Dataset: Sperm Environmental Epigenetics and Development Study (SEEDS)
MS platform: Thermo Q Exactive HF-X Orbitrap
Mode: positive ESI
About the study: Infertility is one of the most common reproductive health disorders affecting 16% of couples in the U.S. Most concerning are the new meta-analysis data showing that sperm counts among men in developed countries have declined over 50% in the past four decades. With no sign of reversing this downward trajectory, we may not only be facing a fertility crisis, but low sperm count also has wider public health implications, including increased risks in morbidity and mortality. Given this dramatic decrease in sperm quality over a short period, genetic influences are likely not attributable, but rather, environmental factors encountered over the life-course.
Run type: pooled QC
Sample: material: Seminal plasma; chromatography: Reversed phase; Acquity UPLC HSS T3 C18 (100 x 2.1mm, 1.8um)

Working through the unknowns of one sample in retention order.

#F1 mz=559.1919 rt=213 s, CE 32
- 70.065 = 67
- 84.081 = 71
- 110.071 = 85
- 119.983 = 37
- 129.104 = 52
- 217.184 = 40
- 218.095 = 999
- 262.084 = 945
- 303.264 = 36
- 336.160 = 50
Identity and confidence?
Fragments with one fitting formula: 110.071 C5H8N3+, 84.081 C5H10N+, 70.065 C4H8N+.

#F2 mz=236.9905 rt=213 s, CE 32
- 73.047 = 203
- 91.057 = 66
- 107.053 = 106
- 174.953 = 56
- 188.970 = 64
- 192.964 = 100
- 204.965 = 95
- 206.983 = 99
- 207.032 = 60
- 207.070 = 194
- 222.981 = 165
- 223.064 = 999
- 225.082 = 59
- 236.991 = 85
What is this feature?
Likely siloxane background ion. Confidence 0.95. The spectrum may be mixed.

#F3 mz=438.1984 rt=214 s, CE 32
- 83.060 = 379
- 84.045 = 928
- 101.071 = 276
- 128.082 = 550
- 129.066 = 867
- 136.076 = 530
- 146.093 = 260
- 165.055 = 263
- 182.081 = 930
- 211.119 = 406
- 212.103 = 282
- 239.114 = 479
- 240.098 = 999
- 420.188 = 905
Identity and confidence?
Tentatively NC(=O)CCC(N)C(=O)NC(CCC(N)=O)C(=O)NC(Cc1ccc(O)cc1)C(=O)O or a related isomer (C19H27N5O7, [M+H]+). Confidence 0.65.
Chance of each structure for C19H27N5O7 [M+H]+: NC(=O)CCC(N)C(=O)NC(CCC(N)=O)C(=O)NC(Cc1ccc(O)cc1)C(=O)O: 0.65; something else: 0.35
Peak assignments: 83.060: C4H7N2+; 84.045: C4H6NO+; 101.071: C4H9N2O+; 128.082: C5H10N3O+; 129.066: C5H9N2O2+; 136.076: C8H10NO+; 146.093: C5H12N3O2+; 165.055: C9H9O3+; 182.081: C9H12NO3+; 211.119: C9H15N4O2+; 212.103: C9H14N3O3+; 239.114: C10H15N4O3+; 240.098: C10H14N3O4+; 420.188: C19H26N5O6+

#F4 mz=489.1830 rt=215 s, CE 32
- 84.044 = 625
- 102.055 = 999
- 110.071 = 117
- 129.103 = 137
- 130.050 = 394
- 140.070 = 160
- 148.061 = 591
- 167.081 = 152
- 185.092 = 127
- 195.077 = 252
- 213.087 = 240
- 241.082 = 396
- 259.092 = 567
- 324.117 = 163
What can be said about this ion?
Ion C19H29N4O11+, likely [M+H]+ of C19H28N4O11; structure open. Confidence 0.84.
Chance of each structure: CC(O)C(NC(=O)C1CCC(=O)N1)C(=O)NC(CCC(=O)O)C(=O)NC(CCC(=O)O)C(=O)O as [M+H]+ (in silico): 0.08; CC(O)C(NC(=O)C(N)CCC(=O)O)C(=O)NC(CCC(=O)O)C(=O)NC(CCC(=O)O)C(=O)O as [M+H-H2O]+ (in silico): 0.04; something else: 0.88
Peak assignments: 84.044: C4H6NO+; 102.055: C4H8NO2+; 110.071: C5H8N3+; 129.103: C6H13N2O+; 130.050: C5H8NO3+; 140.070: C7H10NO2+; 148.061: C5H10NO4+; 167.081: C8H11N2O2+; 185.092: C8H13N2O3+; 195.077: C9H11N2O3+; 213.087: C9H13N2O4+; 241.082: C10H13N2O5+; 259.092: C10H15N2O6+

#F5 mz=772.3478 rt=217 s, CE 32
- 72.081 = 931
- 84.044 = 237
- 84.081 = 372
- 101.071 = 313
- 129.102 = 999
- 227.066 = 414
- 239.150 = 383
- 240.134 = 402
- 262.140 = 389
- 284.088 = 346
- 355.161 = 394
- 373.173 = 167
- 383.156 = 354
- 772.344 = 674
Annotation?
Best ion formula, uncertain: C31H50N9O14+. Confidence 0.83.
Peak assignments: 72.081: C4H10N+; 84.044: C4H6NO+; 84.081: C5H10N+; 101.071: C4H9N2O+; 129.102: C6H13N2O+; 227.066: C9H11N2O5+; 239.150: C11H19N4O2+; 240.134: C11H18N3O3+; 262.140: C10H20N3O5+; 284.088: C11H14N3O6+; 772.344: precursor

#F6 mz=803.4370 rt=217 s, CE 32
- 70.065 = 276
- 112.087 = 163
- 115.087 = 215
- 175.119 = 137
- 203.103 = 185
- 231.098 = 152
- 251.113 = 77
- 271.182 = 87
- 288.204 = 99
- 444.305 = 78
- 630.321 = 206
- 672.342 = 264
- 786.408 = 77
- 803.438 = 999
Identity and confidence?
Fragments with one fitting formula: 115.087 C5H11N2O+, 112.087 C5H10N3+, 70.065 C4H8N+. Commonly read as 70.065 (proline immonium), though other structures fit.

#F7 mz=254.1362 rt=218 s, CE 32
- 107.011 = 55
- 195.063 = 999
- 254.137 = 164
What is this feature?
Ion C11H21NNaO4+, likely [M+Na]+ of C11H21NO4; structure open. Confidence 0.79.
Peak assignments: 107.011: C4H4NaO2+; 195.063: C8H12NaO4+; 254.137: precursor

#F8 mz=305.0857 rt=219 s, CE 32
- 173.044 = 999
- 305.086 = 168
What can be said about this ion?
Ion C11H14N4NaO5+, likely [M+Na]+ of C11H14N4O5; structure open. A better scan would help confirm this. Confidence 0.90.
Peak assignments: 173.044: C6H6N4NaO+; 305.086: precursor

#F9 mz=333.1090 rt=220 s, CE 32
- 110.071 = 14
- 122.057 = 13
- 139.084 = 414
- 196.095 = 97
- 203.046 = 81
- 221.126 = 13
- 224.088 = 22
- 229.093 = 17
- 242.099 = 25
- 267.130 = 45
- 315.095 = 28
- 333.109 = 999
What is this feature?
Ion C11H22N2NaO6S+, likely [M+Na]+ of C11H22N2O6S; structure open. Class: Carboxylic acids and derivatives. Confidence 0.89.
Chance of each structure for C11H22N2O6S [M+Na]+: CC(C)(CO)C(O)C(=O)NCCC(=O)NCCS(=O)O (in silico): 0.22; something else: 0.78
Peak assignments: 139.084: C5H12N2NaO+; 196.095: C8H15NNaO3+; 203.046: C5H12N2NaO3S+; 242.099: C9H17NNaO5+; 333.109: precursor

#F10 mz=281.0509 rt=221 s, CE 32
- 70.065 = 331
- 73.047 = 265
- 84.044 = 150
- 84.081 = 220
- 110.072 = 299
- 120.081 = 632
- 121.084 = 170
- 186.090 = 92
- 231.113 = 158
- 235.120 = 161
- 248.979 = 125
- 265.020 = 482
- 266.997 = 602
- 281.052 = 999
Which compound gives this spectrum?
Likely siloxane background ion. A better scan would help confirm this. Confidence 0.93. The spectrum may be mixed.

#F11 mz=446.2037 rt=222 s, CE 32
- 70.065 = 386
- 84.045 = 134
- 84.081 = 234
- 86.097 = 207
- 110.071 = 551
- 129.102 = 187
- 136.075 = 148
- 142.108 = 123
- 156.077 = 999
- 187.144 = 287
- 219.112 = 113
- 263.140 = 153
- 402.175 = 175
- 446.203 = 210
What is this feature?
Best ion formula, uncertain: C21H28N5O6+. Confidence 0.51.
Peak assignments: 70.065: C4H8N+; 84.045: C4H6NO+; 84.081: C5H10N+; 86.097: C5H12N+; 110.071: C5H8N3+; 129.102: C6H13N2O+; 136.075: C8H10NO+; 156.077: C6H10N3O2+; 187.144: C9H19N2O2+; 219.112: C12H15N2O2+; 263.140: C14H19N2O3+; 446.203: precursor

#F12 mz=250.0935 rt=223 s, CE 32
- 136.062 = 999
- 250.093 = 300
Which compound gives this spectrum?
Best ion formula, uncertain: C10H12N5O3+. Confidence 0.81.
Chance of each structure for C10H11N5O3 [M+H]+: Nc1ncnc2c1ncn2C1OC(CO)C2OC21: 0.08; 2-(6-aminopurin-9-yl)-5-methylideneoxolane-3,4-diol, C=C1OC(n2cnc3c(N)ncnc32)C(O)C1O: 0.05; 3-(6-aminopurin-9-yl)-2-oxabicyclo[3.1.0]hexane-4,6-diol, Nc1ncnc2c1ncn2C1OC2C(O)C2C1O: 0.04; something else: 0.83
Peak assignments: 136.062: C5H6N5+; 250.093: precursor

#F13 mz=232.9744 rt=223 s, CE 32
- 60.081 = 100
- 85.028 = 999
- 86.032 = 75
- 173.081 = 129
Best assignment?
Tentative formulas, best first: C7H5O7S+ (42% of fragment height). The spectrum may be mixed.

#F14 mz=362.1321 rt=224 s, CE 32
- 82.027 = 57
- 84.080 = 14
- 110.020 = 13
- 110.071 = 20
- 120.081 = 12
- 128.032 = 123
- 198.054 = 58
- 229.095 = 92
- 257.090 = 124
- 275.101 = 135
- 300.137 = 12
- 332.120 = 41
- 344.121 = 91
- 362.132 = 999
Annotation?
Tentatively Ser-Phe-Ser, NC(CO)C(=O)NC(Cc1ccccc1)C(=O)NC(CO)C(=O)O or a related isomer (C15H21N3O6, [M+Na]+). Class: Polypeptides. Confidence 0.67.
Chance of each structure for C15H21N3O6 [M+Na]+: Ser-Phe-Ser, NC(CO)C(=O)NC(Cc1ccccc1)C(=O)NC(CO)C(=O)O: 0.67; something else: 0.33
Peak assignments: 82.027: C2H5NNaO+; 84.080: C5H10N+; 110.020: C3H5NNaO2+; 110.071: C5H8N3+; 120.081: C8H10N+; 128.032: C3H7NNaO3+; 198.054: C12H8NO2+; 229.095: C11H14N2NaO2+; 257.090: C12H14N2NaO3+; 275.101: C12H16N2NaO4+; 344.121: C15H19N3NaO5+; 362.132: precursor

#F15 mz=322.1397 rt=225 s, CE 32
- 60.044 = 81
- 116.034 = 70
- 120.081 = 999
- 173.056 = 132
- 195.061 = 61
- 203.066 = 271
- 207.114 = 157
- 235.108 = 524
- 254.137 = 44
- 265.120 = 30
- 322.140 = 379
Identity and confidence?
Best ion formula, uncertain: C15H20N3O5+. Confidence 0.87.
Peak assignments: 60.044: C2H6NO+; 116.034: C4H6NO3+; 120.081: C8H10N+; 173.056: C6H9N2O4+; 203.066: C7H11N2O5+; 207.114: C11H15N2O2+; 235.108: C12H15N2O3+; 322.140: precursor
